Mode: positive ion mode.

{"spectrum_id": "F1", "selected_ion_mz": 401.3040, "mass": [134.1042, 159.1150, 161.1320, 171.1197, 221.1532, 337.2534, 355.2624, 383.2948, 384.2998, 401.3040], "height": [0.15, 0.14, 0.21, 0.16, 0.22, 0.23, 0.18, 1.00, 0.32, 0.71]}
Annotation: The ion is C26H41O3+. Elutes at 6.5 min.

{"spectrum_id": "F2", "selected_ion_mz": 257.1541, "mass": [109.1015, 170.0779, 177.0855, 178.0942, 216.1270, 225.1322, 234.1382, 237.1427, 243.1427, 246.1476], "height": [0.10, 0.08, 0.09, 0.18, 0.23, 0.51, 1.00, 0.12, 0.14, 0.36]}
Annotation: Formula: undetermined. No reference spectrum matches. Elutes at 6.8 min.

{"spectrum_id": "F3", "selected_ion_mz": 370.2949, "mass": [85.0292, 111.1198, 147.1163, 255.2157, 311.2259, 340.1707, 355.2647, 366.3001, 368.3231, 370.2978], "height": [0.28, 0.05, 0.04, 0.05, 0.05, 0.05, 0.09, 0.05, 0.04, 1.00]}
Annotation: Fragments with one fitting formula: 147.1163 C11H15+. Formula: undetermined. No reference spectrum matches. Elutes at 6.6 min.

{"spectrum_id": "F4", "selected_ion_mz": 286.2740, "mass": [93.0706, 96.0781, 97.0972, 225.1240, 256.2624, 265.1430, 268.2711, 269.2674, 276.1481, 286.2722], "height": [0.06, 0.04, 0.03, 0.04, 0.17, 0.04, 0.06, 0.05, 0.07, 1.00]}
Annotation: Ion C17H36NO2+, likely [M+H]+ of C17H35NO2; structure open. Elutes at 6.8 min.

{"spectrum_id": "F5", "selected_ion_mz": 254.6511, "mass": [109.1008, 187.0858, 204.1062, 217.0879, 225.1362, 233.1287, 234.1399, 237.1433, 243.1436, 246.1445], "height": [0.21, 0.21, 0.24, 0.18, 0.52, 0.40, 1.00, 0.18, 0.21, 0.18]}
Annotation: Formula: undetermined. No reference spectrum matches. Elutes at 6.8 min.

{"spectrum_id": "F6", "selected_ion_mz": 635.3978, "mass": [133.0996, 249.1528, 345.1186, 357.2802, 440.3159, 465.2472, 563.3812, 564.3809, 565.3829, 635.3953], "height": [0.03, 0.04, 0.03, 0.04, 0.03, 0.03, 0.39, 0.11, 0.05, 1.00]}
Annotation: Formula: undetermined. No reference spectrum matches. Elutes at 6.2 min.

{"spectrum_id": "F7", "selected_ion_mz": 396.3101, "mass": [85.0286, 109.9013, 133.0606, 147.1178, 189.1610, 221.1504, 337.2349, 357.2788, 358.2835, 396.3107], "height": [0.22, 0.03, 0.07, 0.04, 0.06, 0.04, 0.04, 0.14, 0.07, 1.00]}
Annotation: Ion formula probably C23H42NO4+. Elutes at 6.8 min.

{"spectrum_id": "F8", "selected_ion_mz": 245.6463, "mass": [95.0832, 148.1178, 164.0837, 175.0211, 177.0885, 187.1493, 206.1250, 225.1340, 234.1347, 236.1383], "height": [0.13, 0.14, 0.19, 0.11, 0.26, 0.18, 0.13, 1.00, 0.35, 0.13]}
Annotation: Formula: undetermined. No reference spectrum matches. Elutes at 6.7 min.

{"spectrum_id": "F9", "selected_ion_mz": 419.3152, "mass": [133.0999, 159.1175, 161.1326, 199.1473, 337.2531, 355.2630, 383.2935, 401.3050, 402.3073, 419.3149], "height": [0.16, 0.28, 0.17, 0.15, 0.28, 0.19, 0.59, 1.00, 0.31, 0.48], "ion": ["C10H13+", "", "C12H17+", "C15H19+", "", "C24H35O2+ (loss of C2H8O2)", "C26H39O2+ (loss of 2 H2O)", "C26H41O3+ (loss of H2O)", "", "C26H43O4+ precursor"]}
Annotation: Ion C26H43O4+, likely [M+H]+ of C26H42O4; structure open. Likely class: Steroids and steroid derivatives. Estimated probability 0.89. Elutes at 6.9 min.

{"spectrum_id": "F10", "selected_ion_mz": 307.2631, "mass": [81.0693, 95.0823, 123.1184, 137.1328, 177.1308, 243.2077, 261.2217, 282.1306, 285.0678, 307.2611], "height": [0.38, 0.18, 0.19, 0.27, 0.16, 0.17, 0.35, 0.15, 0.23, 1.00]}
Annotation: Probably FA 18:3 ethyl ester, C20H34O2, as [M+H]+. Some main peaks are unassigned, so the spectrum may be mixed. Elutes at 6.8 min.

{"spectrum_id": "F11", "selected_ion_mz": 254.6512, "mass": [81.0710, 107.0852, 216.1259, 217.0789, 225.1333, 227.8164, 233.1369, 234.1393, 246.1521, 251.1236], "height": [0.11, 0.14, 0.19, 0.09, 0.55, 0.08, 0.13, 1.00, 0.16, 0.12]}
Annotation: Formula: undetermined. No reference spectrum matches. Elutes at 6.8 min.

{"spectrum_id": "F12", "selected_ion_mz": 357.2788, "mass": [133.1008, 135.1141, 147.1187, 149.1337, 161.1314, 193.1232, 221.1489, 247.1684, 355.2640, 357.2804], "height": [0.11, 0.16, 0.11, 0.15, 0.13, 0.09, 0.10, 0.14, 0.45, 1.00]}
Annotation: Fragments with one fitting formula: 133.1008 C10H13+. Formula: undetermined. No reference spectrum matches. Elutes at 6.3 min.

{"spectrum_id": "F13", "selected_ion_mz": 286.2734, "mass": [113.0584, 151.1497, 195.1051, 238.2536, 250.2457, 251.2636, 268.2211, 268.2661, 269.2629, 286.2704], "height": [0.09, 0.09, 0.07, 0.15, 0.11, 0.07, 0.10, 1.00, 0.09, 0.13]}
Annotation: The ion is C17H36NO2+. Elutes at 6.5 min.

{"spectrum_id": "F14", "selected_ion_mz": 401.3050, "mass": [129.0893, 159.1170, 173.1330, 213.1647, 337.2525, 355.2598, 371.2943, 383.2934, 384.2945, 401.3031], "height": [0.08, 0.19, 0.10, 0.08, 0.20, 0.21, 0.08, 1.00, 0.21, 0.60], "ion": ["", "C12H15+", "", "", "C24H33O+ (loss of C2H8O2)", "", "C25H39O2+ (loss of CH2O)", "C26H39O2+ (loss of H2O)", "", "C26H41O3+ precursor"]}
Annotation: The ion is C26H41O3+. This scan alone may not settle the call. Estimated probability 0.97. Elutes at 6.5 min.

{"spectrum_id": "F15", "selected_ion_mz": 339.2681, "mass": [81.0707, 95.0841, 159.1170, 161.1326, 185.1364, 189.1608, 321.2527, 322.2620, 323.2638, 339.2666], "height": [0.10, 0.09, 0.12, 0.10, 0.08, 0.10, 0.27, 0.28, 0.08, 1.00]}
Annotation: Ion formula probably C24H35O+. This scan alone may not settle the call. Elutes at 6.7 min.

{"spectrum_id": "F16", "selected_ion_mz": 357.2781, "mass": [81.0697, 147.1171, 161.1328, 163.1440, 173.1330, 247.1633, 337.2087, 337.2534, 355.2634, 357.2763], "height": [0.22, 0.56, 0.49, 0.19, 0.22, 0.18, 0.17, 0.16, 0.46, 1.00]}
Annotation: Ion formula probably C24H37O2+. Elutes at 6.4 min.

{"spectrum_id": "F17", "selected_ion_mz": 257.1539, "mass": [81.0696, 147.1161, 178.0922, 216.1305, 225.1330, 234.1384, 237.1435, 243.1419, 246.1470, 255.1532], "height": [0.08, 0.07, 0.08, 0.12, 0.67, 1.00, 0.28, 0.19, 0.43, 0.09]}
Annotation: Fragments with one fitting formula: 147.1161 C11H15+, 81.0696 C6H9+. Formula: undetermined. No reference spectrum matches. Elutes at 6.8 min.

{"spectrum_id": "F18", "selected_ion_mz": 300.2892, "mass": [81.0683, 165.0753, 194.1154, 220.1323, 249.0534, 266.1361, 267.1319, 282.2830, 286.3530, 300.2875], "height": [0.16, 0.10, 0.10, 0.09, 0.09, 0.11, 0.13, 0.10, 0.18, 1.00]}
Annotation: Formula: undetermined. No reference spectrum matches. Elutes at 6.6 min.

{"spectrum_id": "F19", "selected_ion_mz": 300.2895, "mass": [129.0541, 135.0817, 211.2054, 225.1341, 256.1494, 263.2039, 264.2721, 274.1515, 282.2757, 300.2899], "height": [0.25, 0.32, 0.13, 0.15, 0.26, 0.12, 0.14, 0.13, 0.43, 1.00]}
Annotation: Ion formula probably C18H38NO2+. Elutes at 6.6 min.

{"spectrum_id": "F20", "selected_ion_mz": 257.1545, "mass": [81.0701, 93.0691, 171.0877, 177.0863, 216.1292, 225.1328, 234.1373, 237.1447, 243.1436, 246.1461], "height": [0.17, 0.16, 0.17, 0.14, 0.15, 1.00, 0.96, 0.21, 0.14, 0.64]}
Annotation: Fragments with one fitting formula: 93.0691 C7H9+, 81.0701 C6H9+. Formula: undetermined. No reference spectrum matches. Elutes at 6.7 min.

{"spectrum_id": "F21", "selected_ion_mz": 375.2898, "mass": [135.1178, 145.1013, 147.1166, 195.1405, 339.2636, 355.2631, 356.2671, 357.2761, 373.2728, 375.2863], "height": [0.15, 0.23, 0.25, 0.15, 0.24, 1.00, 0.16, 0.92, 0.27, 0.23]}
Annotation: Ion formula probably C24H39O3+. Elutes at 6.3 min.

{"spectrum_id": "F22", "selected_ion_mz": 132.1018, "mass": [86.0956, 87.0981, 113.9637, 127.1290, 132.1001], "height": [0.91, 0.15, 0.14, 0.22, 1.00], "ion": ["C5H12N+ (loss of CH2O2)", "", "", "", "C6H14NO2+ precursor"]}
Annotation: [M+H]+ of C6H13NO2; a weak lead is Leucine, CC(C)CC(N)C(=O)O or something close to it. Estimated probability 0.61. Elutes at 6.6 min.
Structure candidates for C6H13NO2 [M+H]+, most likely first: 61% Leucine, CC(C)CC(N)C(=O)O; 7% Isoleucine, CCC(C)C(N)C(=O)O; 32% none of these

{"spectrum_id": "F23", "selected_ion_mz": 401.3055, "mass": [119.0830, 145.0999, 147.1173, 159.1181, 175.1122, 199.1494, 355.2617, 383.2938, 384.3003, 401.3022], "height": [0.15, 0.17, 0.19, 0.22, 0.19, 0.21, 0.20, 1.00, 0.18, 0.80], "ion": ["", "C11H13+", "C11H15+", "", "C12H15O+", "", "C24H35O2+ (loss of C2H6O)", "C26H39O2+ (loss of H2O)", "C26H40O2+•", "C26H41O3+ precursor"]}
Annotation: Ion formula probably C26H41O3+. Estimated probability 0.82. Elutes at 6.5 min.

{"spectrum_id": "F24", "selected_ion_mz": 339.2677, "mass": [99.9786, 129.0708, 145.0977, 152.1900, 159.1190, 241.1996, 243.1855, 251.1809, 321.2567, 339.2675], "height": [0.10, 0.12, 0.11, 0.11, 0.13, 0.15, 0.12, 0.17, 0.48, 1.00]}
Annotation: Ion formula probably C24H35O+. This scan alone may not settle the call. Elutes at 6.8 min.

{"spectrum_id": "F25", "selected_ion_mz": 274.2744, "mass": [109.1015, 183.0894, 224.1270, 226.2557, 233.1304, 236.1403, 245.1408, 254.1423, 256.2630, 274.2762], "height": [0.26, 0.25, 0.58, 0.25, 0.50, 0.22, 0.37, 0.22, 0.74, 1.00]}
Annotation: Mass differences fit H2O to 256.2630. Formula: undetermined. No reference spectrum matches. Elutes at 6.2 min.

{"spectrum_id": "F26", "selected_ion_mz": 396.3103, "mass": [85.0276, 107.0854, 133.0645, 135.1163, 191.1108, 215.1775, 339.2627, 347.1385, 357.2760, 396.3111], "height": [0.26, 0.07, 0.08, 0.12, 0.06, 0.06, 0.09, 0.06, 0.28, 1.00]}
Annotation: Ion formula probably C23H42NO4+. Elutes at 6.9 min.

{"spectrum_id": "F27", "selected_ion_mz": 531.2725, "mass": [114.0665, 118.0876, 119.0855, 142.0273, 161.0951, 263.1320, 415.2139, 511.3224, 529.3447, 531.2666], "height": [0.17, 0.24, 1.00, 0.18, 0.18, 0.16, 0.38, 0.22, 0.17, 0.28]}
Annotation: Fragments with one fitting formula: 161.0951 C11H13O+, 119.0855 C9H11+. Formula: undetermined. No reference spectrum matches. Elutes at 6.5 min.

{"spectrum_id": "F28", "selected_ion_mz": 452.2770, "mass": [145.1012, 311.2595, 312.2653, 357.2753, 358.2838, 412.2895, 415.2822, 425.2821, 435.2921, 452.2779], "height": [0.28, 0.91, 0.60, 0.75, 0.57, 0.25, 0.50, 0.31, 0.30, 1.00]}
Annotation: The ion is C21H43NO7P+. This scan alone may not settle the call. Elutes at 6.9 min.

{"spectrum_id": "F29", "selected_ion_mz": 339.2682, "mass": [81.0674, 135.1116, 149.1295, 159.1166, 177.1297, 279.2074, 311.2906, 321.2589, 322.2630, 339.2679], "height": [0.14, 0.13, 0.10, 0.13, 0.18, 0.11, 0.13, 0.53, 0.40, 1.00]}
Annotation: Ion formula probably C24H35O+. This scan alone may not settle the call. Elutes at 6.8 min.

{"spectrum_id": "F30", "selected_ion_mz": 373.2737, "mass": [121.1006, 145.1051, 213.1652, 227.1791, 337.2513, 355.2626, 356.2648, 357.2678, 371.2918, 373.2724], "height": [0.06, 0.06, 0.06, 0.06, 0.09, 1.00, 0.30, 0.07, 0.06, 0.88], "ion": ["C9H13+", "", "", "C17H23+", "C24H33O+ (loss of 2 H2O)", "C24H35O2+ (loss of H2O)", "", "", "", "C24H37O3+ precursor"]}
Annotation: Ion C24H37O3+, likely [M+H]+ of C24H36O3; structure open. Estimated probability 0.79. Elutes at 6.4 min.

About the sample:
Organism: Mus musculus
Acquired on: maXis
Preparation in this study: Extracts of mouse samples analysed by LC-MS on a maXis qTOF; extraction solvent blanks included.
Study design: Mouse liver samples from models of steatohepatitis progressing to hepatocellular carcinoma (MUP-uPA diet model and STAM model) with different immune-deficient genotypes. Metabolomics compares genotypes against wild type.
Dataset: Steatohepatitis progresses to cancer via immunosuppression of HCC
